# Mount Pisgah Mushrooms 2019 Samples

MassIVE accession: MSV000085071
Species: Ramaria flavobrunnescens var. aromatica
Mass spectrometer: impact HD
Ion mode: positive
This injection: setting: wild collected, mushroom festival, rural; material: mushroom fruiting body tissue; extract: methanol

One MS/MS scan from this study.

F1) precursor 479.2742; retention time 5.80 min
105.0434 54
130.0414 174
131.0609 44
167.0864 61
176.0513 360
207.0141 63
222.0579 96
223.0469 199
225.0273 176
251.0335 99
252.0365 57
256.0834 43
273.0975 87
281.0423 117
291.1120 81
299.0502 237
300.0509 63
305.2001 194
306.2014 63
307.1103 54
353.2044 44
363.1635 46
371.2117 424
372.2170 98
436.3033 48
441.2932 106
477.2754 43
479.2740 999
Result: Small ions: 167.0864 C13H11+, 131.0609 C8H7N2+. No confident formula. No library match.
